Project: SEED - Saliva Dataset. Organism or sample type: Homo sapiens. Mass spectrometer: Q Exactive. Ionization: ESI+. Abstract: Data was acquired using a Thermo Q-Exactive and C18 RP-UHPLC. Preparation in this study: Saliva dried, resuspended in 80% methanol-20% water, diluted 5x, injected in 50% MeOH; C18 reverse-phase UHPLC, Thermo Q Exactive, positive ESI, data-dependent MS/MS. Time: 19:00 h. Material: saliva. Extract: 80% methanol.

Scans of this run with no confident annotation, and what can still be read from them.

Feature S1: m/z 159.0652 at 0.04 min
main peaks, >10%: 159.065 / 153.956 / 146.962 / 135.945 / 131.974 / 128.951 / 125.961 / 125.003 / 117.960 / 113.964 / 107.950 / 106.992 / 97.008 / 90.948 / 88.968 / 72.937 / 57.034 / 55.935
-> Best ion formula, uncertain: C7H11O4+. This scan alone may not settle the call. Much of the strong signal is not assigned to this ion.

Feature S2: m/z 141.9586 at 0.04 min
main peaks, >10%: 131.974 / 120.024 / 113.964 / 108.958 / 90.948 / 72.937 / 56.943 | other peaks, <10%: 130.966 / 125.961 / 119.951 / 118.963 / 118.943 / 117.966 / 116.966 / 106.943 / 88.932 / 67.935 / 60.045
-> Reads as inorganic or metal-containing ion.

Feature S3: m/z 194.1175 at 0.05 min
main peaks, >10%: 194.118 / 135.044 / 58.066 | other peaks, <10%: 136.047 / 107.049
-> Mass differences fit C3H9N to 135.044. [M]+ of C11H16NO2; best candidate, uncertain: (4-carboxyphenyl)methyl-trimethylazanium, C[N+](C)(C)Cc1ccc(C(=O)O)cc1.
Chance of each structure for C11H16NO2 [M]+: (4-carboxyphenyl)methyl-trimethylazanium, C[N+](C)(C)Cc1ccc(C(=O)O)cc1 0.58 | (3-carboxyphenyl)methyl-trimethylazanium, C[N+](C)(C)Cc1cccc(C(=O)O)c1 0.06 | none of these 0.36

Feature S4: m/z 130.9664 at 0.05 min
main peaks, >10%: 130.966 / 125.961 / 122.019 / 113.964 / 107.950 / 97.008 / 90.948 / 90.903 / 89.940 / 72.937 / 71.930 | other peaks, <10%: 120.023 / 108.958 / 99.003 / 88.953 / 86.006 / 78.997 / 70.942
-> Likely iron adduct ion: FeC2H5NO2+.

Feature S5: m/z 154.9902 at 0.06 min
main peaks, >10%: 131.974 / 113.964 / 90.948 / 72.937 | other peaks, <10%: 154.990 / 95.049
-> Reads as inorganic or metal-containing ion.

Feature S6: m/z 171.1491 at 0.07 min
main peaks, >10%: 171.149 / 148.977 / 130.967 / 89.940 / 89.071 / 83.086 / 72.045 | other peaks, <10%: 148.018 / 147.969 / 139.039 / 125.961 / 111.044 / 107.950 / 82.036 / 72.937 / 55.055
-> Best ion formula, uncertain: C9H19N2O+.

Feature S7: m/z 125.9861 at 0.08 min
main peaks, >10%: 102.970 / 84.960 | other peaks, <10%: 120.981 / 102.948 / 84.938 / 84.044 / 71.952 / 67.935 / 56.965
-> Likely calcium adduct ion: CaC3H4NO2+.

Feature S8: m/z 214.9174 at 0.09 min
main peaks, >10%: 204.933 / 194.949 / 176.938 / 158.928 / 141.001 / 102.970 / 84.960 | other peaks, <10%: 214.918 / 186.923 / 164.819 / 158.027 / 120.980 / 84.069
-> Reads as inorganic or metal-containing ion.

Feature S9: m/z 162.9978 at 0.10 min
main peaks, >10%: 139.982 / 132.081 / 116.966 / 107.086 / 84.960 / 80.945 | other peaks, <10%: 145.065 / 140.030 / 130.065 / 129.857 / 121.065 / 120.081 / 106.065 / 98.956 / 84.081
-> Reads as inorganic or metal-containing ion.

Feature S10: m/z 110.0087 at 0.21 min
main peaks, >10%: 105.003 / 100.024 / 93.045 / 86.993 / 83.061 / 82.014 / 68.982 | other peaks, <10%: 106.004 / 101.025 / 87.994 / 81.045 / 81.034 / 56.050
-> Likely magnesium adduct ion: MgC3H4NO2+.

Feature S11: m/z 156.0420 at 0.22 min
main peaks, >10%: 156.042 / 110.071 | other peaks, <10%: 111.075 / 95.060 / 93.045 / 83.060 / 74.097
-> Reads as inorganic or metal-containing ion. This scan alone may not settle the call.

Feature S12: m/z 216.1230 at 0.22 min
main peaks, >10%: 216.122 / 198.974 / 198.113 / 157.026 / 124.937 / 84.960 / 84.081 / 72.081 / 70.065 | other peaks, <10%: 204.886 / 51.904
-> Mass differences fit H2O to 198.113, C5H8O4 to 84.081, C6H10O4 to 70.065. Assigned ions: 198.113 C10H16NO3+, 84.081 C5H10N+, 72.081 C4H10N+, 70.065 C4H8N+. Best ion formula, uncertain: C10H18NO4+.

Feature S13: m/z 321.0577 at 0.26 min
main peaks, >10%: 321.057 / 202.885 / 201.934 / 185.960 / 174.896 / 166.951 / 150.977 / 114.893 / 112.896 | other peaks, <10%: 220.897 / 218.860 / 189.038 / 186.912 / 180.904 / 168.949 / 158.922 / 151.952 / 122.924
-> Reads as inorganic or metal-containing ion.

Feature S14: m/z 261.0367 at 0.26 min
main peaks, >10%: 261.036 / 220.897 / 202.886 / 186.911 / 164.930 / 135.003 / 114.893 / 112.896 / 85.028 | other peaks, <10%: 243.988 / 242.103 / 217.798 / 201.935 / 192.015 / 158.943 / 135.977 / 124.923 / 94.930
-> Reads as inorganic or metal-containing ion.

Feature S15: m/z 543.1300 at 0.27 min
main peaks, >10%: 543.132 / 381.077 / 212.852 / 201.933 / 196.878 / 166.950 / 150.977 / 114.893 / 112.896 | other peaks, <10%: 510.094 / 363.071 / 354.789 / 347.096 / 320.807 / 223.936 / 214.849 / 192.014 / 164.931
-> Mass differences fit C6H10O5 to 381.077. Best ion formula, uncertain: C21H28NaO15+. This scan alone may not settle the call. Much of the strong signal is not assigned to this ion.

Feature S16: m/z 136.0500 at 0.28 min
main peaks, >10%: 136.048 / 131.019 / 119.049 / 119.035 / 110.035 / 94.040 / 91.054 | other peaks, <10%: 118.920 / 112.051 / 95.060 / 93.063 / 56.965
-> Mass differences fit C2H2O to 94.040. Small ions: 112.051 C4H6N3O+, 110.035 C4H4N3O+, 94.040 C4H4N3+, 91.054 C7H7+. Commonly read as 91.054 (benzyl or tropylium), though other structures fit. Formula: undetermined. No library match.

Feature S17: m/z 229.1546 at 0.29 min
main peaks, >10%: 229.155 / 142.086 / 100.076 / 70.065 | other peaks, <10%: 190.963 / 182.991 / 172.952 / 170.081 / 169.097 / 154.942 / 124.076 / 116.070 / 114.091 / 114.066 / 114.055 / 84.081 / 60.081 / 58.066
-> Fragments: 142.086 C7H12NO2+, 100.076 C5H10NO+, 70.065 C4H8N+, 60.081 C3H10N+. [M]+ of C11H21N2O3; best candidate, uncertain: Tmap, CC(C(=O)N1CCCC1C(=O)[O-])[N+](C)(C)C. Class: Carboxylic acids and derivatives.
Chance of each structure for C11H20N2O3 [M]+: Tmap, CC(C(=O)N1CCCC1C(=O)[O-])[N+](C)(C)C 0.66 | none of these 0.34

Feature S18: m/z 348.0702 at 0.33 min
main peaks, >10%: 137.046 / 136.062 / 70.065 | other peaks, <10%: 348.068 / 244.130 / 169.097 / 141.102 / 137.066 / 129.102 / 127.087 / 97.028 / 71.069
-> Likely adenosine 5'-monophosphate, Nc1ncnc2c1ncn2C1OC(COP(=O)(O)O)C(O)C1O (C10H14N5O7P, [M+H]+). Class: Purine nucleotides.
Chance of each structure for C10H14N5O7P [M+H]+: adenosine 5'-monophosphate, Nc1ncnc2c1ncn2C1OC(COP(=O)(O)O)C(O)C1O 0.74 | 2'-Adenylic acid, Nc1ncnc2c1ncn2C1OC(CO)C(O)C1OP(=O)(O)O 0.03 | none of these 0.23

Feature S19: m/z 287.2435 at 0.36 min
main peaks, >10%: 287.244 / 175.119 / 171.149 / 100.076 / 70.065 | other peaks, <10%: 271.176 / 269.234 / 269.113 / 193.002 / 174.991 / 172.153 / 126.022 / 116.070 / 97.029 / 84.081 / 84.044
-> Main product ions: 175.119 C6H15N4O2+, 171.149 C9H19N2O+, 116.070 C5H10NO2+, 100.076 C5H10NO+, 97.029 C5H5O2+, 70.065 C4H8N+. Likely N1,N12-Diacetylspermine, CC(=O)NCCCNCCCCNCCCNC(C)=O (C14H30N4O2, [M+H]+).
Chance of each structure for C14H30N4O2 [M+H]+: N1,N12-Diacetylspermine, CC(=O)NCCCNCCCCNCCCNC(C)=O 0.71 | none of these 0.29

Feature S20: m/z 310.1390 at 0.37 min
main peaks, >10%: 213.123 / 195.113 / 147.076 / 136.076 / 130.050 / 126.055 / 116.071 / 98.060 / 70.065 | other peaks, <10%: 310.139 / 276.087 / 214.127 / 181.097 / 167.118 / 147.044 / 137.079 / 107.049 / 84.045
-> Assigned ions: 213.123 C10H17N2O3+, 70.065 C4H8N+. [M+H]+ of C14H19N3O5; probably tyrosylglutamine, NC(=O)CCC(NC(=O)C(N)Cc1ccc(O)cc1)C(=O)O or a near isomer.
Chance of each structure for C14H19N3O5 [M+H]+: tyrosylglutamine, NC(=O)CCC(NC(=O)C(N)Cc1ccc(O)cc1)C(=O)O 0.71 | none of these 0.29

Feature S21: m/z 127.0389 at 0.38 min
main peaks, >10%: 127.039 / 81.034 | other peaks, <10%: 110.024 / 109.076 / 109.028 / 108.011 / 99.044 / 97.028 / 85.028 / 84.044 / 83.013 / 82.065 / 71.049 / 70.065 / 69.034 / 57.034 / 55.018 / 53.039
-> Mass differences fit H2O to 109.028, CO to 99.044, CH2O2 to 81.034, C2H2O3 to 53.039. Small ions: 109.028 C6H5O2+, 99.044 C5H7O2+, 85.028 C4H5O2+, 83.013 C4H3O2+, 81.034 C5H5O+, 71.049 C4H7O+, 55.018 C3H3O+, 53.039 C4H5+. Formula: undetermined. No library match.

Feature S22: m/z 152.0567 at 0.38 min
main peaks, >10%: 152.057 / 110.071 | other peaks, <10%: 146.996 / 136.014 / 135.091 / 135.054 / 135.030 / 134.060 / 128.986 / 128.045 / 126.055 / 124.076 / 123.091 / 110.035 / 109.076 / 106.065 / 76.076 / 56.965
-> Mass differences fit NH3 to 135.030. Best ion formula, uncertain: C5H6N5O+.

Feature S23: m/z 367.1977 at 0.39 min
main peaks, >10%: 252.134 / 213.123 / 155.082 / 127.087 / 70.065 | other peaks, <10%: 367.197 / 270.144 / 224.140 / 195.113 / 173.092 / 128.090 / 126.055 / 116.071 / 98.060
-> Tentatively NCC(=O)N1CCCC1C(=O)N1CCCC1C(=O)N1CCCC1C(=O)O or a related isomer (C17H26N4O5, [M+H]+).
Chance of each structure for C17H26N4O5 [M+H]+: NCC(=O)N1CCCC1C(=O)N1CCCC1C(=O)N1CCCC1C(=O)O 0.65 | none of these 0.35

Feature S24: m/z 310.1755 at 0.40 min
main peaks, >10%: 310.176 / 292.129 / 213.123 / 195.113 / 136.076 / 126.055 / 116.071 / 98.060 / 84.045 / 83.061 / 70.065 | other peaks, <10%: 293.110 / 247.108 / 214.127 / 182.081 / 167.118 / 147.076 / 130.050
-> Tentatively Pro-Pro-Pro, O=C(O)C1CCCN1C(=O)C1CCCN1C(=O)C1CCCN1 or a related isomer (C15H23N3O4, [M+H]+). Class: Polypeptides.
Chance of each structure for C15H23N3O4 [M+H]+: Pro-Pro-Pro, O=C(O)C1CCCN1C(=O)C1CCCN1C(=O)C1CCCN1 0.70 | none of these 0.30

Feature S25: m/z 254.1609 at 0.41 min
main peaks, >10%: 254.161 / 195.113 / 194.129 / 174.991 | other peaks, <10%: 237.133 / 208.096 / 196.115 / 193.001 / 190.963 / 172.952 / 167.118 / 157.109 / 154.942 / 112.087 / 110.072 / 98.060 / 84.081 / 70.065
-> Tentatively Verpacamide A, NC(N)=NCCCC1NC(=O)C2CCCN2C1=O or a related isomer (C11H19N5O2, [M+H]+). Class: Carboxylic acids and derivatives.
Chance of each structure for C11H19N5O2 [M+H]+: Verpacamide A, NC(N)=NCCCC1NC(=O)C2CCCN2C1=O 0.56 | none of these 0.44
